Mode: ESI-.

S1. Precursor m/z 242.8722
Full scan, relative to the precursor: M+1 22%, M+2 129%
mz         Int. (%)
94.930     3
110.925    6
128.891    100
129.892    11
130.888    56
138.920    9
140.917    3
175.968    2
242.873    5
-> Likely inorganic or metal-containing ion. Estimated probability 0.80. RT = 5.9 min CE 40.

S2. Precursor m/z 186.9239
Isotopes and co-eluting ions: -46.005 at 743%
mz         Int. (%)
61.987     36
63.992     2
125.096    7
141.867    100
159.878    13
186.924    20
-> Likely inorganic or metal-containing ion. Estimated probability 0.80. RT = 5.9 min CE 40.

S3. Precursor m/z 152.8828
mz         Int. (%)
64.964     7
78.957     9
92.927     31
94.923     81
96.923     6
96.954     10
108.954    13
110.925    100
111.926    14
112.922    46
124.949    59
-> Likely inorganic or metal-containing ion. Estimated probability 0.80. The spectrum may be mixed. RT = 5.9 min CE 40.

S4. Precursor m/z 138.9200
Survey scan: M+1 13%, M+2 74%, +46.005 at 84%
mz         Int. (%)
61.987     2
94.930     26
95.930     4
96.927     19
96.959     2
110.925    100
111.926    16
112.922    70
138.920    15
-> Likely inorganic or metal-containing ion. Estimated probability 0.80. RT = 5.9 min CE 40.

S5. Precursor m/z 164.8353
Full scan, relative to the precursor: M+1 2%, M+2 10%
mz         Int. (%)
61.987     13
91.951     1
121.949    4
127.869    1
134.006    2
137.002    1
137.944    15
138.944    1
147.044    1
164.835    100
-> Likely inorganic or metal-containing ion. Estimated probability 0.80. RT = 5.9 min CE 40.

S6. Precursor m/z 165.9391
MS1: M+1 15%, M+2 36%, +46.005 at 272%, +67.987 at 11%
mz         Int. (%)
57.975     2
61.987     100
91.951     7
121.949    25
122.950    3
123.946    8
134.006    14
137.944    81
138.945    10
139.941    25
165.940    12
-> Likely inorganic or metal-containing ion. Estimated probability 0.80. RT = 5.9 min CE 40.

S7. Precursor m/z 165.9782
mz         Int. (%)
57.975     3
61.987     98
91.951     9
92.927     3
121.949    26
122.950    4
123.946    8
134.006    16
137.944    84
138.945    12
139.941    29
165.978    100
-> Likely inorganic or metal-containing ion. Estimated probability 0.80. The spectrum may be mixed. RT = 5.9 min CE 40.

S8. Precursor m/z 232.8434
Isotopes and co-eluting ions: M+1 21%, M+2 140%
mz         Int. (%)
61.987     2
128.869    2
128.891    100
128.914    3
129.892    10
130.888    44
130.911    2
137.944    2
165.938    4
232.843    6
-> Likely inorganic or metal-containing ion. Estimated probability 0.80. RT = 5.9 min CE 40.

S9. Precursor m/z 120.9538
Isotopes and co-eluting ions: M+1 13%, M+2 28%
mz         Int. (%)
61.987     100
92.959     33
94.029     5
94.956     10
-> Likely inorganic or metal-containing ion. Estimated probability 0.80. RT = 5.9 min CE 40.

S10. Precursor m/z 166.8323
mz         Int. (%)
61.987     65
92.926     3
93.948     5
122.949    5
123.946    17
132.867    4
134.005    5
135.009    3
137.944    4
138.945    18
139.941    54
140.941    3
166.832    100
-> Likely inorganic or metal-containing ion. Estimated probability 0.80. RT = 5.9 min CE 40.

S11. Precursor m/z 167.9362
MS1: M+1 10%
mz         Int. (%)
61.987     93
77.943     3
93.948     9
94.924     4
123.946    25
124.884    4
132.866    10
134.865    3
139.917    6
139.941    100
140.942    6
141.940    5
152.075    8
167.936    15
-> Likely inorganic or metal-containing ion. Estimated probability 0.80. RT = 5.9 min CE 40.

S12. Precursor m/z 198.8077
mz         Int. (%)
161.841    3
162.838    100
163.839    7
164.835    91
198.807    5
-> Likely inorganic or metal-containing ion. Estimated probability 0.80. RT = 5.9 min CE 40.

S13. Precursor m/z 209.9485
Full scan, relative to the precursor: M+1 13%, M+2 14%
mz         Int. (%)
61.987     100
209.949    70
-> Likely inorganic or metal-containing ion. A better scan would help confirm this. Estimated probability 0.78. RT = 5.9 min CE 40.

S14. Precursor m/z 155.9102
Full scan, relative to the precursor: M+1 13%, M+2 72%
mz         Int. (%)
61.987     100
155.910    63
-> Likely inorganic or metal-containing ion. A better scan would help confirm this. Estimated probability 0.78. RT = 5.9 min CE 40.

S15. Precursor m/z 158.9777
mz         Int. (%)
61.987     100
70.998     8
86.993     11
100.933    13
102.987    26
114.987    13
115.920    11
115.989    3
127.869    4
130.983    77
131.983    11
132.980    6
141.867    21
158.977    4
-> Likely inorganic or metal-containing ion. Estimated probability 0.80. The spectrum may be mixed. RT = 5.9 min CE 40.

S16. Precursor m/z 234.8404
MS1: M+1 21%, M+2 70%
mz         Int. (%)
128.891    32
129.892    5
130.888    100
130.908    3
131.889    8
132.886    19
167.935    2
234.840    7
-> Likely inorganic or metal-containing ion. Estimated probability 0.80. RT = 5.9 min CE 40.

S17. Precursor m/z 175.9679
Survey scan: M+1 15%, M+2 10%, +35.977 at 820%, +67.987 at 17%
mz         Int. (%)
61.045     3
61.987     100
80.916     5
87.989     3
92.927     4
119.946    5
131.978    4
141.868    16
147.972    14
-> Likely inorganic or metal-containing ion. Estimated probability 0.80. RT = 5.9 min CE 40.

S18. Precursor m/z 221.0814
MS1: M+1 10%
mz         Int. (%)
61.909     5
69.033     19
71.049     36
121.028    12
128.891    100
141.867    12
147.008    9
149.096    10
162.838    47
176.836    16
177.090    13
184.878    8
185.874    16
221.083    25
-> The ion is C12H13O4-. Some main peaks are unassigned, so the spectrum may be mixed. RT = 5.9 min CE 40.

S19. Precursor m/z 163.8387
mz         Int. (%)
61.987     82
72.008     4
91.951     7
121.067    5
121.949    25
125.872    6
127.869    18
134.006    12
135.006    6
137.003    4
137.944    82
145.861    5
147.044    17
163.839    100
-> Likely inorganic or metal-containing ion. Estimated probability 0.80. RT = 5.9 min CE 40.

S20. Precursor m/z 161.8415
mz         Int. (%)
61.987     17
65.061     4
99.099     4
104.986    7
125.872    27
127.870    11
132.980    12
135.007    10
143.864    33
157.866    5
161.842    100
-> Likely inorganic or metal-containing ion. Estimated probability 0.80. The spectrum may be mixed. RT = 5.9 min CE 40.

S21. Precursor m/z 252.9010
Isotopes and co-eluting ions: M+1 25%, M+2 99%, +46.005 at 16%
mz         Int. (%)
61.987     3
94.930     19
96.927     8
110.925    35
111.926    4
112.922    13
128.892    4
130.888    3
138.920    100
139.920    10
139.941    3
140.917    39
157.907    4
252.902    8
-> Likely inorganic or metal-containing ion. Estimated probability 0.80. RT = 5.9 min CE 40.

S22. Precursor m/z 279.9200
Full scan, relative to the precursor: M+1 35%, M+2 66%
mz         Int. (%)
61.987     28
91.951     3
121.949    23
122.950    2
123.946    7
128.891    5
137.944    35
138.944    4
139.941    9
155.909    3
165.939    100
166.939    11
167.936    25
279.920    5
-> Likely inorganic or metal-containing ion. Estimated probability 0.80. RT = 5.9 min CE 40.

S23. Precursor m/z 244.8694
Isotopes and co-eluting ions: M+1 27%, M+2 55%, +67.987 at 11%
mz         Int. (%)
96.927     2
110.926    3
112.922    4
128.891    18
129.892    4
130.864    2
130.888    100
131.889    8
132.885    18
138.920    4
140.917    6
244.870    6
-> Likely inorganic or metal-containing ion. Estimated probability 0.80. RT = 5.9 min CE 40.

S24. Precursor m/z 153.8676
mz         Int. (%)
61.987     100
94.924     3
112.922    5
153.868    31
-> Likely inorganic or metal-containing ion. A better scan would help confirm this. Estimated probability 0.78. RT = 5.9 min CE 40.

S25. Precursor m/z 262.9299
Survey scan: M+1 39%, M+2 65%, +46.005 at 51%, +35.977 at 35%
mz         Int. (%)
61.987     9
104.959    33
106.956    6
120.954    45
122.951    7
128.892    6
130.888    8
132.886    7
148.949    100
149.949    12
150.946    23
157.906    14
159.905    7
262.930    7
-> Likely inorganic or metal-containing ion. Estimated probability 0.80. RT = 5.9 min CE 40.

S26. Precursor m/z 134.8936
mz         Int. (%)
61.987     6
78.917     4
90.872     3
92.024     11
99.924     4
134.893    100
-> Likely inorganic or metal-containing ion. Estimated probability 0.80. The spectrum may be mixed. RT = 5.9 min CE 40.

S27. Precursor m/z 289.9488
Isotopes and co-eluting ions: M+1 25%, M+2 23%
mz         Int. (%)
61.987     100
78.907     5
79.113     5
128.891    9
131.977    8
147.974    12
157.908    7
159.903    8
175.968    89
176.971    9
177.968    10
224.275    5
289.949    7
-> Likely inorganic or metal-containing ion. Estimated probability 0.80. RT = 5.9 min CE 40.

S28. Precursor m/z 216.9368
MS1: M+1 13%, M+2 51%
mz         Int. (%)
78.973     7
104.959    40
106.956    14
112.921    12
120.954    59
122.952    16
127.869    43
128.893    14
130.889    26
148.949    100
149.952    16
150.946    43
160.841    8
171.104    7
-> Likely inorganic or metal-containing ion. Estimated probability 0.80. RT = 5.9 min CE 40.

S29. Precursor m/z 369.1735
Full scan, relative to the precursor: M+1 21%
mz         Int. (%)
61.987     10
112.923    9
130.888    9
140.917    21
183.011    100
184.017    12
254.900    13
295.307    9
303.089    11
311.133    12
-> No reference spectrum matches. Formula candidates: C19H29O5S- (score 0.11, explains 25%). RT = 5.9 min CE 40.

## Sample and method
Sample origin: Homo sapiens
Instrument: Thermo Q Exactive HF-X Orbitrap
Method: negative ion mode
Genotype: non-targeting control shRNA
Strain: SNU-668 Erastin-resistant
Material: gastric cancer cells
Sample metadata: chromatography: Reversed phase; ACQUITY UPLC HSS T3 (100 x 2.1 mm, 1.8 µm); sample source: NC4
Data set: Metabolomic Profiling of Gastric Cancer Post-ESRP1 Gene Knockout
